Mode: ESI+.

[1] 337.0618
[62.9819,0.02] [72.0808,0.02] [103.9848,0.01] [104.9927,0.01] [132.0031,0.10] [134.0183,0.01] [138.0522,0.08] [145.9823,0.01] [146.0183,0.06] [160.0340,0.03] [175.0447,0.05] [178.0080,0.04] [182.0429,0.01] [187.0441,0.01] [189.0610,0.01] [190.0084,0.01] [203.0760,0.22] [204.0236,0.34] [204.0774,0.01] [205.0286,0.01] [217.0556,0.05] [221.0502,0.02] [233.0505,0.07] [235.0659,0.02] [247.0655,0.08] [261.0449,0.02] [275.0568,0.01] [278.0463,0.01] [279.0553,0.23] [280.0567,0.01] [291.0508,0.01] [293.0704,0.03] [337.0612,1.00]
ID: Formula candidates: C9H13N4O10+ (95% of fragment height). Retention time: 81 s.

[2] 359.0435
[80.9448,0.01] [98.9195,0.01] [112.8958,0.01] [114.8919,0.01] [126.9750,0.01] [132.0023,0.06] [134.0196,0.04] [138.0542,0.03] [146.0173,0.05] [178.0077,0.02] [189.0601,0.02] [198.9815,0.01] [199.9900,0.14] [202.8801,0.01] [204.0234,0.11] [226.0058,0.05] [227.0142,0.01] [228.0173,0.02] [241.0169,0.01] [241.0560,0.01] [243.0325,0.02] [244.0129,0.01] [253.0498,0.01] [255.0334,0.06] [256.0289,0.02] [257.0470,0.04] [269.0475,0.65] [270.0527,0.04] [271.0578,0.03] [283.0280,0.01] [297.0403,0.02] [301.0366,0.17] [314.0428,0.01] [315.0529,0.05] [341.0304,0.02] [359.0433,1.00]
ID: Formula candidates: C15H11N4O5S+ (100% of fragment height). Retention time: 71 s.

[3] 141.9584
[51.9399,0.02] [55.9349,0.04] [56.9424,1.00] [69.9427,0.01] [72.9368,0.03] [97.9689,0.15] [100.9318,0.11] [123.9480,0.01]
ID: Likely inorganic or metal-containing ion. Confidence 0.80. Retention time: 7 s.

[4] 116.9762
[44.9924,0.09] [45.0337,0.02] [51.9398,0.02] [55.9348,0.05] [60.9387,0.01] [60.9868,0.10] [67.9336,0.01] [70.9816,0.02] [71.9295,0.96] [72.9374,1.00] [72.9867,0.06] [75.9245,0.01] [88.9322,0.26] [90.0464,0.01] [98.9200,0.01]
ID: Likely inorganic or metal-containing ion. Confidence 0.80. Retention time: 50 s.

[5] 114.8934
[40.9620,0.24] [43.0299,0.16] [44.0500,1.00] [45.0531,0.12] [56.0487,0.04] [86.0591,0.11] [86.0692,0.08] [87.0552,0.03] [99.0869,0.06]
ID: Unassigned. Retention time: 73 s.

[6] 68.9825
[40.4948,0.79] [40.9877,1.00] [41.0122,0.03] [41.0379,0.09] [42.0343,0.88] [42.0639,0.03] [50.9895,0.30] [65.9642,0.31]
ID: Likely inorganic or metal-containing ion. A better scan would help confirm this. Confidence 0.78. Retention time: 52 s.

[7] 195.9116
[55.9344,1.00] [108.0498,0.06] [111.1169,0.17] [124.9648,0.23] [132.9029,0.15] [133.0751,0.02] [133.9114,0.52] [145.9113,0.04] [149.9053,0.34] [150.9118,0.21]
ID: Likely inorganic or metal-containing ion. Confidence 0.80. Retention time: 46 s.

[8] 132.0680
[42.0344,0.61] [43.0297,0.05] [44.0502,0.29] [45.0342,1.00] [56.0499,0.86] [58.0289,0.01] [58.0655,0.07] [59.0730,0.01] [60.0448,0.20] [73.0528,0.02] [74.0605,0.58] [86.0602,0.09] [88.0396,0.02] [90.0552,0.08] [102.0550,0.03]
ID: C5H10NO3+; most likely C5H9NO3 as [M+H]+. No structure assigned. Confidence 0.88. Retention time: 83 s.
Annotated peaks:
- 42.0344 = C2H4N+ (C3H6O3 lost)
- 44.0502 = C2H6N+ (C3H4O3 lost)
- 45.0342 = C2H5O+ (C3H5NO2 lost)
- 56.0499 = C3H6N+ (C2H4O3 lost)
- 58.0655 = C3H8N+ (C2H2O3 lost)
- 60.0448 = C2H6NO+ (C3H4O2 lost)
- 74.0605 = C3H8NO+ (C2H2O2 lost)
- 86.0602 = C4H8NO+ (CH2O2 lost)
- 90.0552 = C3H8NO2+ (C2H2O lost)

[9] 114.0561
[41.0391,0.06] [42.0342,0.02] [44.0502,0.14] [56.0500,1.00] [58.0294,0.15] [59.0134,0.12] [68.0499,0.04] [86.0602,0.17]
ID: C5H8NO2+; most likely C5H7NO2 as [M+H]+. No structure assigned. Confidence 0.87. Retention time: 86 s.
Candidates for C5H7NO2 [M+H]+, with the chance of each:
- N-Methylsuccinimide, CN1C(=O)CCC1=O, p=0.21
- 2-ethylidene-1,3-oxazolidin-4-one, CC=C1NC(=O)CO1, p=0.03
- other, p=0.76
Annotated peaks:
- 41.0391 = C3H5+ (C2H3NO2 lost)
- 44.0502 = C2H6N+ (C3H2O2 lost)
- 56.0500 = C3H6N+ (C2H2O2 lost)
- 58.0294 = C2H4NO+ (C3H4O lost)
- 59.0134 = C2H3O2+ (C3H5N lost)
- 86.0602 = C4H8NO+ (CO lost)

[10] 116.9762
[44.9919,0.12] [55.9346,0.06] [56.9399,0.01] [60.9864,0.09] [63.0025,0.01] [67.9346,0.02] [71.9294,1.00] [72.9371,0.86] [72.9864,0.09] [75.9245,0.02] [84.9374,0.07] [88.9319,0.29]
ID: Likely inorganic or metal-containing ion. Confidence 0.80. Retention time: 18 s.

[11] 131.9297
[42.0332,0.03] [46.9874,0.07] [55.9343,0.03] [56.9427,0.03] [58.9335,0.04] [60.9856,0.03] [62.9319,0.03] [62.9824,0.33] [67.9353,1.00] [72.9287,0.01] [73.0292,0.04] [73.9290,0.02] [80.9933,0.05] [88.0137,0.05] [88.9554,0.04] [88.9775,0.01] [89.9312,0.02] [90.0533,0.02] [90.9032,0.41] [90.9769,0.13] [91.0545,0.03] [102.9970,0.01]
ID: Likely inorganic or metal-containing ion. Confidence 0.80. Retention time: 44 s.

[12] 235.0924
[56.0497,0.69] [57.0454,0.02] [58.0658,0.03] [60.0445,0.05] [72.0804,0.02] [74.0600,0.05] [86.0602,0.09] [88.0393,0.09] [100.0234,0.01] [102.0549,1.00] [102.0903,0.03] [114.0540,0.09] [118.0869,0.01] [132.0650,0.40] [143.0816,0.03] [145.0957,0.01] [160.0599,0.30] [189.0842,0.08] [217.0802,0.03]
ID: Tentatively Ethylenediaminetriacetic acid, O=C(O)CNCCN(CC(=O)O)CC(=O)O or a related isomer (C8H14N2O6, [M+H]+). Confidence 0.51. Retention time: 91 s.
Candidates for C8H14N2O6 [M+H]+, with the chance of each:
- Ethylenediaminetriacetic acid, O=C(O)CNCCN(CC(=O)O)CC(=O)O, p=0.41
- other, p=0.59
Annotated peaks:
- 56.0497 = C3H6N+
- 60.0445 = C2H6NO+
- 74.0600 = C3H8NO+
- 86.0602 = C4H8NO+
- 88.0393 = C3H6NO2+
- 102.0549 = C4H8NO2+
- 114.0540 = C5H8NO2+
- 132.0650 = C5H10NO3+
- 160.0599 = C6H10NO4+ (C2H5NO2 lost)

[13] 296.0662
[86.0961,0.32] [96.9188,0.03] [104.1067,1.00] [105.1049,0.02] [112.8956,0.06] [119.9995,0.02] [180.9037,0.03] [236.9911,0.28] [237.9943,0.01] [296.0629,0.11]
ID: [M+K]+ of C8H20NO6P, probably Glycero-3-phosphocholine, C[N+](C)(C)CCOP(=O)([O-])OCC(O)CO. Confidence 0.78. Retention time: 62 s.
Candidates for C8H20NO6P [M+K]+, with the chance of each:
- Glycero-3-phosphocholine, C[N+](C)(C)CCOP(=O)([O-])OCC(O)CO, p=0.78
- other, p=0.22
Annotated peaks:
- 86.0961 = C5H12N+
- 104.1067 = C5H14NO+ choline
- 236.9911 = C5H11KO6P+ (piece *CCOP(=O)([O-])OCC(O)CO)
- 296.0629 = C8H20KNO6P+ precursor

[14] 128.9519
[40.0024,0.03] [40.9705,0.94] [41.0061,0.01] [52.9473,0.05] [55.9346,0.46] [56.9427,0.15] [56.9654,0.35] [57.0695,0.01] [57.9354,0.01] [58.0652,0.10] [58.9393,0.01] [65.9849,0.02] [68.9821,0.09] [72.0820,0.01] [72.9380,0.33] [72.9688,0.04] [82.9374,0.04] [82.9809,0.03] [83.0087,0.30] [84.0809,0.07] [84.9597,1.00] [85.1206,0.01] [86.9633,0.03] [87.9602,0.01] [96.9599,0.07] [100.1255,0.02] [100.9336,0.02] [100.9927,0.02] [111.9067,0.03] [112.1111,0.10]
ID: Likely inorganic or metal-containing ion. A better scan would help confirm this. Confidence 0.78. Retention time: 50 s.

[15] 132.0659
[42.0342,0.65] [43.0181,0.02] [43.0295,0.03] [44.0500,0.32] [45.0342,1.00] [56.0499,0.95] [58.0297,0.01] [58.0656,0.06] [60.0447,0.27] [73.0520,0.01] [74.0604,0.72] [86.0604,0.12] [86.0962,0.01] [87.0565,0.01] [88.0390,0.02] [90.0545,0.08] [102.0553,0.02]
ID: Best ion formula, uncertain: C5H10NO3+. A better scan would help confirm this. Confidence 0.86. Retention time: 84 s.
Annotated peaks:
- 42.0342 = C2H4N+ (C3H6O3 lost)
- 44.0500 = C2H6N+ (C3H4O3 lost)
- 45.0342 = C2H5O+ (C3H5NO2 lost)
- 56.0499 = C3H6N+ (C2H4O3 lost)
- 58.0656 = C3H8N+ (C2H2O3 lost)
- 60.0447 = C2H6NO+ (C3H4O2 lost)
- 74.0604 = C3H8NO+ (C2H2O2 lost)
- 86.0604 = C4H8NO+ (CH2O2 lost)
- 90.0545 = C3H8NO2+ (C2H2O lost)

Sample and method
Organism: Homo sapiens
Instrument: 6545 Q-TOF LC/MS
Study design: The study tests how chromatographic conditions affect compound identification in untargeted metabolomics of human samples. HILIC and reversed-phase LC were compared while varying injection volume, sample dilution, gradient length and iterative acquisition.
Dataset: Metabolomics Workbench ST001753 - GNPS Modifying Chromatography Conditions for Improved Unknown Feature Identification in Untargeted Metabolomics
Tags: GNPS
Accession: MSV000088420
